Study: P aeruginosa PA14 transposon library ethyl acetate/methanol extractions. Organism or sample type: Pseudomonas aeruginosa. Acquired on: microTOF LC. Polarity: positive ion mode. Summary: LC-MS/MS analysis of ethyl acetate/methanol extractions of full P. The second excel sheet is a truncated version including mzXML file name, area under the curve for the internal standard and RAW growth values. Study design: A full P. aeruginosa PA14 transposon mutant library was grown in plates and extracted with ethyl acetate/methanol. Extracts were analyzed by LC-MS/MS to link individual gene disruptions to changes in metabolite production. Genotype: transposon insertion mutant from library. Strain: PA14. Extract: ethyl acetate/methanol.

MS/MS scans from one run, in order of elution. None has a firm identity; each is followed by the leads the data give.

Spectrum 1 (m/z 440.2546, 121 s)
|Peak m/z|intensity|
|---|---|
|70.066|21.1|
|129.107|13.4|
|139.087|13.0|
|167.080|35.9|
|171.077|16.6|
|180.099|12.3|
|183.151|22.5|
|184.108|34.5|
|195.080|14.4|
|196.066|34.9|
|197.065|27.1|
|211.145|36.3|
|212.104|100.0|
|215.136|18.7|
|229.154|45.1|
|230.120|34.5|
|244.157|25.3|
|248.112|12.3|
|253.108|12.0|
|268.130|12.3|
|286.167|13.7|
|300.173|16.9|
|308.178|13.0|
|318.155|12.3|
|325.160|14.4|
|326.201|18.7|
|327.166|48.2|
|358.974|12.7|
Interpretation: Likely formula C20H33N5O6 ([M+H]+, ion C20H34N5O6+). A better scan would help confirm this. (p = 0.85).
Fragment ions: 70.066 = C4H8N+ | 139.087 = C7H11N2O+ | 171.077 = C7H11N2O3+ | 183.151 = C10H19N2O+ | 184.108 = C8H14N3O2+ | 195.080 = C14H11O+ | 211.145 = C11H19N2O2+ | 212.104 = C9H14N3O3+ | 229.154 = C11H21N2O3+ | 230.120 = C14H16NO2+ | 253.108 = C13H17O5+ loss of C7H17N5O | 300.173 = C17H22N3O2+ loss of C3H12N2O4 | 308.178 = C19H22N3O+ loss of CH12N2O5
Structure candidates for C20H33N5O6 [M+H]+, most likely first: CCC(C)C(N)C(=O)N1CCCC1C(=O)NC(CC(N)=O)C(=O)N1CCCC1C(=O)O (in silico): 0.05 | CC(C)CC(N)C(=O)N1CCCC1C(=O)NC(CC(N)=O)C(=O)N1CCCC1C(=O)O (in silico): 0.05 | not listed: 0.90

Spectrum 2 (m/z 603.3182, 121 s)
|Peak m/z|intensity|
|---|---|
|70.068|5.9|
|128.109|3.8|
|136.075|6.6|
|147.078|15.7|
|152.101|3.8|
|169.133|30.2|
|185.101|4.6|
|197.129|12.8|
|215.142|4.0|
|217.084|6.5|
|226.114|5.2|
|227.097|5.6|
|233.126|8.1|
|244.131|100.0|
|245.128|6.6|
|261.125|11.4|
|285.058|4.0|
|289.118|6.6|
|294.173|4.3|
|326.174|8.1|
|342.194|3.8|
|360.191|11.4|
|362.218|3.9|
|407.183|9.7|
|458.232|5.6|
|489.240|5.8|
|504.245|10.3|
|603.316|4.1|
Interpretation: [M+H]+ of C29H42N6O8; probably CC(C)C(N)C(=O)N1CCCC1C(=O)NC(Cc1ccc(O)cc1)C(=O)N1CCCC1C(=O)NC(CCC(N)=O)C(=O)O or a near isomer. Class: Polypeptides. (p = 0.72).
Fragment ions: 136.075 = C8H10NO+ | 147.078 = C5H11N2O3+ | 169.133 = C9H17N2O+ | 197.129 = C10H17N2O2+ | 226.114 = C5H16N5O5+ | 227.097 = C5H15N4O6+ | 245.128 = C14H17N2O2+ | 294.173 = C17H20N5+ | 458.232 = C24H32N3O6+ loss of C5H11N3O2 | 504.245 = C24H34N5O7+ loss of C5H9NO | 603.316 = C29H43N6O8+ precursor
Structure candidates for C29H42N6O8 [M+H]+, most likely first: CC(C)C(N)C(=O)N1CCCC1C(=O)NC(Cc1ccc(O)cc1)C(=O)N1CCCC1C(=O)NC(CCC(N)=O)C(=O)O: 0.72 | not listed: 0.28

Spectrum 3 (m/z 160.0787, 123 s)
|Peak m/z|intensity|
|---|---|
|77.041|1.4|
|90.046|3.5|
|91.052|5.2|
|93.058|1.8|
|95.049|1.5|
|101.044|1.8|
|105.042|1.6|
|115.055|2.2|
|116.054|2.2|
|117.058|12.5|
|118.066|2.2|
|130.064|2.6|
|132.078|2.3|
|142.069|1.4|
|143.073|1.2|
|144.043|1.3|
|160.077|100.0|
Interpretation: Tentatively Hydroxymethylquinoline, Cc1cc(O)c2ccccc2n1 or a related isomer (C10H9NO, [M+H]+). Class: Quinolines and derivatives. (p = 0.64).
Fragment ions: 91.052 = C7H7+ loss of C3H3NO | 95.049 = C6H7O+ loss of C4H3N | 115.055 = C9H7+ loss of CH3NO | 118.066 = C8H8N+ loss of C2H2O | 130.064 = C9H8N+ loss of CH2O | 144.043 = C9H6NO+ loss of CH4 | 160.077 = C10H10NO+ precursor
Structure candidates, most likely first: Hydroxymethylquinoline, Cc1cc(O)c2ccccc2n1 as [M+H]+: 0.48 | Echinopsine, C[n+]1ccc(O)c2ccccc21 as [M+H]+: 0.06 | 1-methyl-2-quinolinone, C[n+]1c(O)ccc2ccccc21 as [M+H]+: 0.05 | not listed: 0.41

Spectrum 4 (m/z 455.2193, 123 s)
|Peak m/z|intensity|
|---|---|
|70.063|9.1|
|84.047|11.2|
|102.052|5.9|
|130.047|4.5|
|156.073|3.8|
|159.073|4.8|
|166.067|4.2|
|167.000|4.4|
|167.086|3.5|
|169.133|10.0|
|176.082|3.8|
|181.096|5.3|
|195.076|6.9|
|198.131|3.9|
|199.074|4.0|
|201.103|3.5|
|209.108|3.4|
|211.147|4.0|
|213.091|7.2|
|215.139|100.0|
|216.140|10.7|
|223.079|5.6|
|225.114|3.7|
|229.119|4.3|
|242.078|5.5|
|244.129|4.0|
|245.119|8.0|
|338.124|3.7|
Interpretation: Likely formula C20H30N4O8 ([M+H]+, ion C20H31N4O8+). A better scan would help confirm this. (p = 0.80).
Fragment ions: 166.067 = C12H8N+ | 169.133 = C9H17N2O+ | 181.096 = C9H13N2O2+ | 195.076 = C9H11N2O3+ | 211.147 = C16H19+ | 213.091 = C14H13O2+ | 215.139 = C10H19N2O3+ | 229.119 = C10H17N2O4+ | 242.078 = C9H12N3O5+ | 244.129 = C10H18N3O4+ | 245.119 = C15H17O3+
Structure candidates for C20H30N4O8 [M+H]+, most likely first: CC(C)C(NC(=O)C1CCCN1C(=O)C(CCC(=O)O)NC(=O)C1CCC(=O)N1)C(=O)O (in silico): 0.16 | not listed: 0.84

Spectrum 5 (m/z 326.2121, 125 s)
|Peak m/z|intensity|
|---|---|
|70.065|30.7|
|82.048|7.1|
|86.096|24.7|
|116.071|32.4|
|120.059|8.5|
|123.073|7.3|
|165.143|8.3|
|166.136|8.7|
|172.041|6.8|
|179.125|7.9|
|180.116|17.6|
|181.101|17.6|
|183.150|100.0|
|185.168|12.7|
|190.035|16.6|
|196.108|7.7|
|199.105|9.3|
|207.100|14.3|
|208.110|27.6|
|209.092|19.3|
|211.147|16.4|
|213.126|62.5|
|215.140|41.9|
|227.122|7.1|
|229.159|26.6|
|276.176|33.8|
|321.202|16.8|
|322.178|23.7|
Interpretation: Ion formula probably C16H28N3O4+. A better scan would help confirm this. (p = 0.70).
Fragment ions: 70.065 = C4H8N+ | 86.096 = C5H12N+ | 116.071 = C5H10NO2+ | 181.101 = C14H13+ loss of C2H15N3O4 | 183.150 = C10H19N2O+ loss of C6H9NO3 | 196.108 = C9H14N3O2+ loss of C7H14O2 | 209.092 = C10H13N2O3+ loss of C6H15NO | 215.140 = C10H19N2O3+ loss of C6H9NO
Structure candidates for C16H27N3O4 [M+H]+, most likely first: Ile-Pro-Pro, CCC(C)C(N)C(=O)N1CCCC1C(=O)N1CCCC1C(=O)O: 0.13 | Leu-Pro-Pro, CC(C)CC(N)C(=O)N1CCCC1C(=O)N1CCCC1C(=O)O: 0.12 | Pro-Ile-Pro, CCC(C)C(NC(=O)C1CCCN1)C(=O)N1CCCC1C(=O)O: 0.05 | Pro-Leu-Pro, CC(C)CC(NC(=O)C1CCCN1)C(=O)N1CCCC1C(=O)O: 0.03 | not listed: 0.67

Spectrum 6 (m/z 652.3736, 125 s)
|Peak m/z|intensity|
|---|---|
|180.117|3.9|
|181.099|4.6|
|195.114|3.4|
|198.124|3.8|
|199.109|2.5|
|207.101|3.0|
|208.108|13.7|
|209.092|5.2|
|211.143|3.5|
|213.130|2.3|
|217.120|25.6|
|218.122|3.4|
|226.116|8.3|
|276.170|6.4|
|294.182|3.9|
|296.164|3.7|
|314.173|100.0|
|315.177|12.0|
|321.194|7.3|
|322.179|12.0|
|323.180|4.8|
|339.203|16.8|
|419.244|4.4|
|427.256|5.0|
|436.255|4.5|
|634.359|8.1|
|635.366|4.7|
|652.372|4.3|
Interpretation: Likely formula C30H49N7O9 ([M+H]+, ion C30H50N7O9+). Class: Polypeptides. (p = 0.90).
Fragment ions: 208.108 = C10H14N3O2+ | 209.092 = C10H13N2O3+ | 634.359 = C30H48N7O8+ loss of H2O | 652.372 = C30H50N7O9+ precursor
Structure candidates for C30H49N7O9 [M+H]+, most likely first: CC(C)CC(NC(=O)C1CCCN1C(=O)C(N)CCC(N)=O)C(=O)N1CCCC1C(=O)N1CCCC1C(=O)NC(C(=O)O)C(C)O (in silico): 0.13 | not listed: 0.87

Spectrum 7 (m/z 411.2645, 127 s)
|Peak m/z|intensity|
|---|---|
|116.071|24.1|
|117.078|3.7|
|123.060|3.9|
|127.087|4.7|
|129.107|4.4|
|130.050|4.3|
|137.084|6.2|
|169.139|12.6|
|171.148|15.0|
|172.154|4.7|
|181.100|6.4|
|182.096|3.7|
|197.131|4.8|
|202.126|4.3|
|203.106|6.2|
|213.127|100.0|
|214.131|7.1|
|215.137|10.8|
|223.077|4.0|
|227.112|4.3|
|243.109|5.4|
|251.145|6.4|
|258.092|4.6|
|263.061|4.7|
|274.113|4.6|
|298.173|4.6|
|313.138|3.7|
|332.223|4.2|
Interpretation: Tentatively CC(C)C(N)C(=O)NC(C(=O)N1CCCC1C(=O)N1CCCC1C(=O)O)C(C)C or a related isomer (C20H34N4O5, [M+H]+). A better scan would help confirm this. (p = 0.63).
Fragment ions: 116.071 = C5H10NO2+ | 127.087 = C6H11N2O+ | 130.050 = C5H8NO3+ | 171.148 = C9H19N2O+ | 181.100 = C14H13+ | 197.131 = C15H17+ | 203.106 = C13H15O2+ | 213.127 = C15H17O+ loss of C5H18N4O4 | 215.137 = C10H19N2O3+ loss of C10H16N2O2 | 223.077 = C15H11O2+ loss of C5H24N4O3 | 227.112 = C9H15N4O3+ loss of C11H20O2 | 243.109 = C9H15N4O4+ loss of C11H20O | 251.145 = C18H19O+ loss of C2H16N4O4 | 298.173 = C14H24N3O4+ loss of C6H11NO
Structure candidates for C20H34N4O5 [M+H]+, most likely first: CC(C)C(N)C(=O)NC(C(=O)N1CCCC1C(=O)N1CCCC1C(=O)O)C(C)C: 0.63 | CC(C)C(N)C(=O)N1CCCC1C(=O)OC(=O)C1CCCN1C(=O)C(N)C(C)C: 0.03 | not listed: 0.34

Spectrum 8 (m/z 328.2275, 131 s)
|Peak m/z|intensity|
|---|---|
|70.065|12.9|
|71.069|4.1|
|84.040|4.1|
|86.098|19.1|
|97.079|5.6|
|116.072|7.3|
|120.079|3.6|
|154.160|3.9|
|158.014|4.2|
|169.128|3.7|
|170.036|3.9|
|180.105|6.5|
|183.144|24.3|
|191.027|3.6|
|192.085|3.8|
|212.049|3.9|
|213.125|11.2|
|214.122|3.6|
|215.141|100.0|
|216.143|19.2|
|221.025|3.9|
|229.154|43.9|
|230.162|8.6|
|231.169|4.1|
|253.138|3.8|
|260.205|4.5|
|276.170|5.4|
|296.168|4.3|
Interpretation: Ion formula probably C16H30N3O4+. A better scan would help confirm this. (p = 0.79).
Fragment ions: 70.065 = C4H8N+ | 86.098 = C5H12N+ | 116.072 = C5H10NO2+ | 229.154 = C11H21N2O3+ loss of C5H9NO | 276.170 = C15H22N3O2+ loss of CH8O2
Structure candidates for C16H29N3O4 [M+H]+, most likely first: Ile-Pro-Val, CCC(C)C(N)C(=O)N1CCCC1C(=O)NC(C(=O)O)C(C)C: 0.14 | CCC(C)C(NC(=O)C1CCCN1C(=O)C(N)C(C)C)C(=O)O: 0.08 | Diprotin B, CC(C)CC(NC(=O)C1CCCN1C(=O)C(N)C(C)C)C(=O)O: 0.04 | Leu-Pro-Val, CC(C)CC(N)C(=O)N1CCCC1C(=O)NC(C(=O)O)C(C)C: 0.04 | not listed: 0.70
